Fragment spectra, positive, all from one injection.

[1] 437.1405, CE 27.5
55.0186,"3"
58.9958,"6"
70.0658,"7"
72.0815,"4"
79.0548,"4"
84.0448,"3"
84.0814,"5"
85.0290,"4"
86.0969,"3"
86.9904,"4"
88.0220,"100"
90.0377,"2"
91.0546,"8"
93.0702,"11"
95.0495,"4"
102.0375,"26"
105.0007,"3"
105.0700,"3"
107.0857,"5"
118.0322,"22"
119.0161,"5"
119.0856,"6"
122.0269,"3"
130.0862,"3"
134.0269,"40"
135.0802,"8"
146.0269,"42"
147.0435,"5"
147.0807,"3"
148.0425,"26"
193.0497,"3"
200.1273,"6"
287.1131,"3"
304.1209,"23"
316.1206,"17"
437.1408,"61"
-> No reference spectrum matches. Ranked ion formulas (unconfirmed): C20H26ClN4O3S+ (97% of fragment height). Low-mass fragments fit 135.0802 C9H11O+, 119.0856 C9H11+, 93.0702 C7H9+, 91.0546 C7H7+, 70.0658 C4H8N+.

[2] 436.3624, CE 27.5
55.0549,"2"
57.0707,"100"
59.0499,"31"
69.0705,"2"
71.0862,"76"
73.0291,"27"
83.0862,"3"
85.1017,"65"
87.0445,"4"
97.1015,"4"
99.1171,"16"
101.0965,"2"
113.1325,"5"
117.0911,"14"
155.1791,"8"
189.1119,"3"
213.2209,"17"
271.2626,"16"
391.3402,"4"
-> C23H50NO6+; most likely C23H46O6 as [M+NH4]+. No structure assigned. Confidence 0.87.
Fragment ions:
57.0707 C4H9+
59.0499 C3H7O+
71.0862 C5H11+
73.0291 C3H5O2+
85.1017 C6H13+
87.0445 C4H7O2+
99.1171 C7H15+
113.1325 C8H17+
117.0911 C6H13O2+
155.1791 C11H23+
213.2209 C14H29O+
271.2626 C17H35O2+

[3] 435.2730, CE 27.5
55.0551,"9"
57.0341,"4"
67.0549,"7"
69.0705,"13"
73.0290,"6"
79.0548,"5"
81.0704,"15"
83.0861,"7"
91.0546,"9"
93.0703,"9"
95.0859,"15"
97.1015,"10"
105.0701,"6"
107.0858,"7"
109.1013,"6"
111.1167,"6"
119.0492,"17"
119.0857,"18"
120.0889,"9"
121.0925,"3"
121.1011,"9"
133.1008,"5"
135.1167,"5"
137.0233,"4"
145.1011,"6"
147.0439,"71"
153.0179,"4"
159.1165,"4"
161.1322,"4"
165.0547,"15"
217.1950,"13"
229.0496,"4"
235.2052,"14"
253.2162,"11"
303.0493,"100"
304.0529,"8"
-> C25H39O6+; most likely C25H38O6 as [M+H]+. No structure assigned. Confidence 0.85.
Fragment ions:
55.0551 C4H7+
57.0341 C3H5O+
67.0549 C5H7+
69.0705 C5H9+
73.0290 C3H5O2+
79.0548 C6H7+
81.0704 C6H9+
83.0861 C6H11+
91.0546 C7H7+
93.0703 C7H9+
95.0859 C7H11+
97.1015 C7H13+
105.0701 C8H9+
107.0858 C8H11+
109.1013 C8H13+
111.1167 C8H15+
119.0492 C8H7O+
119.0857 C9H11+
121.1011 C9H13+
133.1008 C10H13+
135.1167 C10H15+
145.1011 C11H13+
147.0439 C9H7O2+
153.0179 C7H5O4+
165.0547 C9H9O3+
217.1950 C16H25+
235.2052 C16H27O+
253.2162 C16H29O2+

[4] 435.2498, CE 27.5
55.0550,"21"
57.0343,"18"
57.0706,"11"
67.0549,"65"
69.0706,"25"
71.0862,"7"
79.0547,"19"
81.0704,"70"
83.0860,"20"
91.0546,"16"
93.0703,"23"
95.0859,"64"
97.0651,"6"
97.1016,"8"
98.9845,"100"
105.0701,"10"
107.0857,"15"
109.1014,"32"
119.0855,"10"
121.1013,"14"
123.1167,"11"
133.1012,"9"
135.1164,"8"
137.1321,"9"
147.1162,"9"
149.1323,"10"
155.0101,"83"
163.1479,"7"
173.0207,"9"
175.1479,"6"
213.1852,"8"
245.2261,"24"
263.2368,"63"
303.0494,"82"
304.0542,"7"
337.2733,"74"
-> A weak lead: LPA 18:2, C21H39O7P, [M+H]+. Confidence 0.50.
Fragment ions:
55.0550 C4H7+
57.0343 C3H5O+
57.0706 C4H9+
67.0549 C5H7+
69.0706 C5H9+
71.0862 C5H11+
79.0547 C6H7+
81.0704 C6H9+
83.0860 C6H11+
91.0546 C7H7+
93.0703 C7H9+
95.0859 C7H11+
97.0651 C6H9O+
97.1016 C7H13+
98.9845 H4O4P+
105.0701 C8H9+
107.0857 C8H11+
109.1014 C8H13+
119.0855 C9H11+
121.1013 C9H13+
123.1167 C9H15+
133.1012 C10H13+
135.1164 C10H15+
137.1321 C10H17+
147.1162 C11H15+
149.1323 C11H17+
155.0101 C3H8O5P+
163.1479 C12H19+
173.0207 C3H10O6P+
175.1479 C13H19+
213.1852 C13H25O2+
245.2261 C18H29+
263.2368 C18H31O+
337.2733 C21H37O3+

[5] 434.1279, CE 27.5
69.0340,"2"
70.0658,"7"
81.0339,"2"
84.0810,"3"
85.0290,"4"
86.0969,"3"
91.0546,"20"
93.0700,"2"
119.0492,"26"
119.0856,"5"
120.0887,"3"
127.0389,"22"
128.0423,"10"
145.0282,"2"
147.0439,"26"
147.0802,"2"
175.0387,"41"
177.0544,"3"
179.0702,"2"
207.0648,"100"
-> [M+NH4]+ of C17H20O12; best candidate, uncertain: 2-O-sinapoyl-glucaric acid, COc1cc(C=CC(=O)OC(C(=O)O)C(O)C(O)C(O)C(=O)O)cc(OC)c1O. Class: Organooxygen compounds. Confidence 0.53.
Possible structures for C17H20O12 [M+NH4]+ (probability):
2-O-sinapoyl-glucaric acid, COc1cc(C=CC(=O)OC(C(=O)O)C(O)C(O)C(O)C(=O)O)cc(OC)c1O, p=0.53
COc1cc(C=CC(=O)O)cc(OC)c1OC(=O)C(O)C(O)C(O)C(O)C(=O)O, p=0.05
not listed, p=0.42
Fragment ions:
91.0546 C7H7+
119.0492 C8H7O+
119.0856 C9H11+
127.0389 C6H7O3+
147.0439 C9H7O2+
175.0387 C10H7O3+
207.0648 C11H11O4+

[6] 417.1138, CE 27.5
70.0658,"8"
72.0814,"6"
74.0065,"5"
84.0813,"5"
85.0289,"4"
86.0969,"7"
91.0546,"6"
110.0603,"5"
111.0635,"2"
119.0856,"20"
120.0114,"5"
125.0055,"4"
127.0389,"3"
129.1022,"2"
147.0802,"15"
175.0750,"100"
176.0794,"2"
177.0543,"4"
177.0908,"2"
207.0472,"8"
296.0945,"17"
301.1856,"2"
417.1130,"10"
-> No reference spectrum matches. Ranked ion formulas (unconfirmed): C17H25N2O6S2+ (97% of fragment height); C20H22ClN4O2S+ (91% of fragment height). Low-mass fragments fit 119.0856 C9H11+, 91.0546 C7H7+, 86.0969 C5H12N+, 84.0813 C5H10N+, 72.0814 C4H10N+, 70.0658 C4H8N+.

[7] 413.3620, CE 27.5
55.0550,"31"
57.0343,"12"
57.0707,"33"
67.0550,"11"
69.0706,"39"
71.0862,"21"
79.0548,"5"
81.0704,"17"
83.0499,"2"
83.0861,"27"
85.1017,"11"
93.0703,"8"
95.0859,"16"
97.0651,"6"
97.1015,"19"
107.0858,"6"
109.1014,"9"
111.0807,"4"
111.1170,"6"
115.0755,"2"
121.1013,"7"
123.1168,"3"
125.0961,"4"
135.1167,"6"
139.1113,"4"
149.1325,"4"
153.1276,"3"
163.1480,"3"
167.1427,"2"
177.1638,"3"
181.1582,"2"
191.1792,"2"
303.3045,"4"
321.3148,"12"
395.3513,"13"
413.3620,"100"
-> Composition C25H49O4+; not identified further. Confidence 1.00.
Fragment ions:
55.0550 C4H7+
57.0343 C3H5O+
57.0707 C4H9+
67.0550 C5H7+
69.0706 C5H9+
71.0862 C5H11+
79.0548 C6H7+
81.0704 C6H9+
83.0499 C5H7O+
83.0861 C6H11+
85.1017 C6H13+
93.0703 C7H9+
95.0859 C7H11+
97.0651 C6H9O+
97.1015 C7H13+
107.0858 C8H11+
109.1014 C8H13+
111.0807 C7H11O+
111.1170 C8H15+
115.0755 C6H11O2+
121.1013 C9H13+
123.1168 C9H15+
125.0961 C8H13O+
135.1167 C10H15+
139.1113 C9H15O+
149.1325 C11H17+
153.1276 C10H17O+
163.1480 C12H19+
167.1427 C11H19O+
177.1638 C13H21+
181.1582 C12H21O+
191.1792 C14H23+
303.3045 C22H39+
321.3148 C22H41O+
395.3513 C25H47O3+
413.3620 C25H49O4+ (precursor)

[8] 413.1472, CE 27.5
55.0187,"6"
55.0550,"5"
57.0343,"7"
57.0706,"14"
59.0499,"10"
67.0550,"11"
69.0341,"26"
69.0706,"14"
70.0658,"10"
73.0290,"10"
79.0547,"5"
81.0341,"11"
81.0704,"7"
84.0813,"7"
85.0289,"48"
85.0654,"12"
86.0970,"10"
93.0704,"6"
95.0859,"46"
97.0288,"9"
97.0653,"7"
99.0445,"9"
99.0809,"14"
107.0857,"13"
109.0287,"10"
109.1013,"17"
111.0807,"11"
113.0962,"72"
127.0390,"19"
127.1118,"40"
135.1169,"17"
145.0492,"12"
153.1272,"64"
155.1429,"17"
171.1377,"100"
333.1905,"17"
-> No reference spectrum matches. No confident formula. Losses from the precursor: SO3 to 333.1905. Low-mass fragments fit 155.1429 C10H19O+, 153.1272 C10H17O+, 135.1169 C10H15+, 127.1118 C8H15O+, 127.0390 C6H7O3+, 113.0962 C7H13O+, 111.0807 C7H11O+, 109.1013 C8H13+, 109.0287 C6H5O2+, 107.0857 C8H11+, 99.0809 C6H11O+, 99.0445 C5H7O2+, 97.0653 C6H9O+, 97.0288 C5H5O2+, 95.0859 C7H11+, 93.0704 C7H9+, 86.0970 C5H12N+, 85.0654 C5H9O+, 85.0289 C4H5O2+, 84.0813 C5H10N+, 81.0704 C6H9+, 81.0341 C5H5O+, 73.0290 C3H5O2+, 70.0658 C4H8N+, 69.0706 C5H9+, 69.0341 C4H5O+.

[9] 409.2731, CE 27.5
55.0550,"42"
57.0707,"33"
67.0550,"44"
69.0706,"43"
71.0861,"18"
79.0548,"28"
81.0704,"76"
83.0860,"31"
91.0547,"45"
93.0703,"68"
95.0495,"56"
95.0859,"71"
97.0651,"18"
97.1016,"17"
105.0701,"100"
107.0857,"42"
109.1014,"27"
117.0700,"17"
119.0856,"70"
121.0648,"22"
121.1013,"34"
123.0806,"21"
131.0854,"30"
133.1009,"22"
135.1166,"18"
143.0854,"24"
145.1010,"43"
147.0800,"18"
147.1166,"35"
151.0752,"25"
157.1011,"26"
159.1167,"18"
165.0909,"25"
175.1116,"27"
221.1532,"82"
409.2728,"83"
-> C27H37O3+; most likely C27H36O3 as [M+H]+. No structure assigned. Confidence 0.79.
Possible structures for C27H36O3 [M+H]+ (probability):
Apo-10'-violaxanthal, CC(C=CC=O)=CC=CC=C(C)C=CC=C(C)C=CC12OC1(C)CC(O)CC2(C)C, p=0.22
CC(C=CC=O)=CC=CC=C(C)C=CC=C(C)C1C=C2C(C)(C)CC(O)CC2(C)O1 (in silico), p=0.05
CC(=O)CCCC(C)(C)C(=O)C=CC(C)=CC=CC(C)=CC=CC=C(C)C=CC=O, p=0.03
not listed, p=0.70
Fragment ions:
55.0550 C4H7+
57.0707 C4H9+
67.0550 C5H7+
69.0706 C5H9+
71.0861 C5H11+
79.0548 C6H7+
81.0704 C6H9+
83.0860 C6H11+
91.0547 C7H7+
93.0703 C7H9+
95.0495 C6H7O+
95.0859 C7H11+
97.0651 C6H9O+
97.1016 C7H13+
105.0701 C8H9+
107.0857 C8H11+
109.1014 C8H13+
117.0700 C9H9+
119.0856 C9H11+
121.0648 C8H9O+
121.1013 C9H13+
123.0806 C8H11O+
131.0854 C10H11+
133.1009 C10H13+
135.1166 C10H15+
143.0854 C11H11+
145.1010 C11H13+
147.0800 C10H11O+
147.1166 C11H15+
151.0752 C9H11O2+
157.1011 C12H13+
159.1167 C12H15+
165.0909 C10H13O2+
175.1116 C12H15O+
221.1532 C14H21O2+
409.2728 C27H37O3+ (precursor)

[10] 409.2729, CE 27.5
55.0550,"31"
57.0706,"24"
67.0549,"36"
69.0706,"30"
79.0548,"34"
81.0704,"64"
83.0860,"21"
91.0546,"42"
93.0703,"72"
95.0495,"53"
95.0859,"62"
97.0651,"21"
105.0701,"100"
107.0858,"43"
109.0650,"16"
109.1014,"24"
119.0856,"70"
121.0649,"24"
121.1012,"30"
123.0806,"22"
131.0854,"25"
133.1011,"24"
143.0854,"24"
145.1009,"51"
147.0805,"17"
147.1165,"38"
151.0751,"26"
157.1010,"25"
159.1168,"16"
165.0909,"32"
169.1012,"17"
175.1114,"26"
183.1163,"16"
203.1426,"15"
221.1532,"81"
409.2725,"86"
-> C27H37O3+; most likely C27H36O3 as [M+H]+. No structure assigned. Confidence 0.79.
Possible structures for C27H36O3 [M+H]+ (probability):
Apo-10'-violaxanthal, CC(C=CC=O)=CC=CC=C(C)C=CC=C(C)C=CC12OC1(C)CC(O)CC2(C)C, p=0.23
CC(C=CC=O)=CC=CC=C(C)C=CC=C(C)C1C=C2C(C)(C)CC(O)CC2(C)O1 (in silico), p=0.05
CC(=O)CCCC(C)(C)C(=O)C=CC(C)=CC=CC(C)=CC=CC=C(C)C=CC=O, p=0.03
not listed, p=0.69
Fragment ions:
55.0550 C4H7+
57.0706 C4H9+
67.0549 C5H7+
69.0706 C5H9+
79.0548 C6H7+
81.0704 C6H9+
83.0860 C6H11+
91.0546 C7H7+
93.0703 C7H9+
95.0495 C6H7O+
95.0859 C7H11+
97.0651 C6H9O+
105.0701 C8H9+
107.0858 C8H11+
109.0650 C7H9O+
109.1014 C8H13+
119.0856 C9H11+
121.0649 C8H9O+
121.1012 C9H13+
123.0806 C8H11O+
131.0854 C10H11+
133.1011 C10H13+
143.0854 C11H11+
145.1009 C11H13+
147.0805 C10H11O+
147.1165 C11H15+
151.0751 C9H11O2+
157.1010 C12H13+
159.1168 C12H15+
165.0909 C10H13O2+
169.1012 C13H13+
175.1114 C12H15O+
183.1163 C14H15+
203.1426 C14H19O+
221.1532 C14H21O2+
409.2725 C27H37O3+ (precursor)

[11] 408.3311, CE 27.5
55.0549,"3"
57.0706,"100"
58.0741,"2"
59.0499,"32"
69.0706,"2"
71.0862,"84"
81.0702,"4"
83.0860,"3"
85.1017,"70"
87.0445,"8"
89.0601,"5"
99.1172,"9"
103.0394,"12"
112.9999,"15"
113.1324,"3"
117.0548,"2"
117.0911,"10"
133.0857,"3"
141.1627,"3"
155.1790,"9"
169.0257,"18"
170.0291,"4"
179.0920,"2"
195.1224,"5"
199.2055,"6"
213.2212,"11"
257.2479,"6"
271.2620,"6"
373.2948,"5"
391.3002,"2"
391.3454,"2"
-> C21H46NO6+; most likely C21H42O6 as [M+NH4]+. No structure assigned. Confidence 0.81.
Possible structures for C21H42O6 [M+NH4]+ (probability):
2-[2-[2-(2-dodecoxyethoxy)ethoxy]ethoxy]ethyl formate, CCCCCCCCCCCCOCCOCCOCCOCCOC=O, p=0.15
not listed, p=0.85
Fragment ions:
57.0706 C4H9+
59.0499 C3H7O+
71.0862 C5H11+
85.1017 C6H13+
87.0445 C4H7O2+
99.1172 C7H15+
103.0394 C4H7O3+
117.0911 C6H13O2+
155.1790 C11H23+
195.1224 C8H19O5+
199.2055 C13H27O+
213.2212 C14H29O+
257.2479 C16H33O2+
373.2948 C21H41O5+

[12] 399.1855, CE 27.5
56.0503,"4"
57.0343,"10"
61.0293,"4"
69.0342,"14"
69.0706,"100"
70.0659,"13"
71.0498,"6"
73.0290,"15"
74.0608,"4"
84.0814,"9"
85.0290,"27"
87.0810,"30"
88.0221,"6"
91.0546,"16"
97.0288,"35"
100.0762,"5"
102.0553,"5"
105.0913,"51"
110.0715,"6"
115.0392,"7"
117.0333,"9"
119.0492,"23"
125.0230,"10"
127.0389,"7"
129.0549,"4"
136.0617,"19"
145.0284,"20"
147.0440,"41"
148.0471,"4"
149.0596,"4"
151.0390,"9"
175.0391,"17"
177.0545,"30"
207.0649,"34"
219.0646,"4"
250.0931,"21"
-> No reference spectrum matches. No confident formula. Low-mass fragments fit 136.0617 C5H6N5+, 127.0389 C6H7O3+, 115.0392 C5H7O3+, 110.0715 C5H8N3+, 105.0913 C5H13O2+, 97.0288 C5H5O2+, 91.0546 C7H7+, 87.0810 C5H11O+, 85.0290 C4H5O2+, 84.0814 C5H10N+, 73.0290 C3H5O2+, 71.0498 C4H7O+, 69.0706 C5H9+. Possible markers: 136.0617 (protonated adenine), 91.0546 (benzyl or tropylium).

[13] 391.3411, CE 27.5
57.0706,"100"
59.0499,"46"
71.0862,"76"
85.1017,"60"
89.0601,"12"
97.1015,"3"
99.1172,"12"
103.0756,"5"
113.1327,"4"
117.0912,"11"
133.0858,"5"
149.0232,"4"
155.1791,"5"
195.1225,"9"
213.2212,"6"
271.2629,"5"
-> [M+H]+ of C22H46O5; a weak lead is CCCCCCCCCCOCC(C)OCC(C)OCC(C)OCC(C)O or something close to it. Class: Organooxygen compounds. Confidence 0.53.
Possible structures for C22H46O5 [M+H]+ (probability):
CCCCCCCCCCOCC(C)OCC(C)OCC(C)OCC(C)O, p=0.53
2-[2-[2-(2-decoxypropoxy)propoxy]propoxy]propan-1-ol, CCCCCCCCCCOC(C)COC(C)COC(C)COC(C)CO, p=0.11
not listed, p=0.36
Fragment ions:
57.0706 C4H9+
59.0499 C3H7O+
71.0862 C5H11+
85.1017 C6H13+
99.1172 C7H15+
103.0756 C5H11O2+
117.0912 C6H13O2+
155.1791 C11H23+
195.1225 C8H19O5+
213.2212 C14H29O+
271.2629 C17H35O2+

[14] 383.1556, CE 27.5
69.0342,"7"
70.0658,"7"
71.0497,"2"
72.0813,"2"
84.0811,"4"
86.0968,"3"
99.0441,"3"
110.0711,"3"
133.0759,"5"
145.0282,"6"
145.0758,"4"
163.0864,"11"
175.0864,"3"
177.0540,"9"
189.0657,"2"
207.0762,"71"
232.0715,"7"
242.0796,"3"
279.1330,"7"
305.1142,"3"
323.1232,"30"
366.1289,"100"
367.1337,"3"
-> C16H23N4O7+; most likely C16H19N3O7 as [M+NH4]+. No structure assigned. Confidence 0.83.
Fragment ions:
69.0342 C4H5O+
70.0658 C4H8N+
84.0811 C5H10N+
133.0759 C8H9N2+
145.0282 C9H5O2+
163.0864 C9H11N2O+
177.0540 C10H9O3+
207.0762 C10H11N2O3+
232.0715 C11H10N3O3+
323.1232 C15H19N2O6+
366.1289 C16H20N3O7+

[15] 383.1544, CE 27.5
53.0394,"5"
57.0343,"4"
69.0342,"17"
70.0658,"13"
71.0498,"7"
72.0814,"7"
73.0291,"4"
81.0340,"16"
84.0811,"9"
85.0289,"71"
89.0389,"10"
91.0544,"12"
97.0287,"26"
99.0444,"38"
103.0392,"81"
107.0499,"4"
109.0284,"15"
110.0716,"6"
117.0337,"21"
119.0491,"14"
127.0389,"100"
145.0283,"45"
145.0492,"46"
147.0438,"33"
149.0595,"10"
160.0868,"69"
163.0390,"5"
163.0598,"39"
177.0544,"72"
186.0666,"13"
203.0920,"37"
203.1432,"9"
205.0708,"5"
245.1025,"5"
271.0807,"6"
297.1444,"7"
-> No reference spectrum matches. No confident formula. Losses from the precursor: C6H12O6 to 203.0920. Low-mass fragments fit 160.0868 C9H10N3+, 127.0389 C6H7O3+, 110.0716 C5H8N3+, 109.0284 C6H5O2+, 103.0392 C4H7O3+, 99.0444 C5H7O2+, 97.0287 C5H5O2+, 91.0544 C7H7+, 89.0389 C7H5+, 85.0289 C4H5O2+, 84.0811 C5H10N+, 81.0340 C5H5O+, 72.0814 C4H10N+, 71.0498 C4H7O+, 70.0658 C4H8N+, 69.0342 C4H5O+.

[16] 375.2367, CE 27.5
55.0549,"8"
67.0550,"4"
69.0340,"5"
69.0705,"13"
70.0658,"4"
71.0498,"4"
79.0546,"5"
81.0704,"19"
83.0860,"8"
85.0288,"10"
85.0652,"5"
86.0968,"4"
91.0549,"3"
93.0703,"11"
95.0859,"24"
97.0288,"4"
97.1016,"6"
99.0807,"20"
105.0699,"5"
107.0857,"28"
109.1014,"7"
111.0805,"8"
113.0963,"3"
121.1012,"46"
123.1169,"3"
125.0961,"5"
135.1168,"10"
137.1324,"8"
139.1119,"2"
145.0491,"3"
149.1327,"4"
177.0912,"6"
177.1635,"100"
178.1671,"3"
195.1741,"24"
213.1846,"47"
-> [M+H]+ of C19H34O7; a weak lead is Tsangane L 3-glucoside, CC1=C(CCC(C)O)C(C)(C)CC(OC2OC(CO)C(O)C(O)C2O)C1 or something close to it. Class: Prenol lipids. Confidence 0.62.
Possible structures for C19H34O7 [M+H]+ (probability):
Tsangane L 3-glucoside, CC1=C(CCC(C)O)C(C)(C)CC(OC2OC(CO)C(O)C(O)C2O)C1, p=0.32
CC1=C(CCC(C)OC2OC(CO)C(O)C(O)C2O)C(C)(C)CC(O)C1, p=0.12
not listed, p=0.56
Fragment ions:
55.0549 C4H7+
67.0550 C5H7+
69.0340 C4H5O+
69.0705 C5H9+
79.0546 C6H7+
81.0704 C6H9+
83.0860 C6H11+
85.0288 C4H5O2+
85.0652 C5H9O+
93.0703 C7H9+
95.0859 C7H11+
97.1016 C7H13+
99.0807 C6H11O+
105.0699 C8H9+
107.0857 C8H11+
109.1014 C8H13+
111.0805 C7H11O+
121.1012 C9H13+
125.0961 C8H13O+
135.1168 C10H15+
137.1324 C10H17+
177.0912 C11H13O2+
177.1635 C13H21+
195.1741 C13H23O+
213.1846 C13H25O2+

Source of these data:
Species named by the depositors: Pithecellobium dulce
MS platform: Q Exactive
Dataset: Reference metabolome of Pithecellobium dulce, several tissues, redundant spectra removed
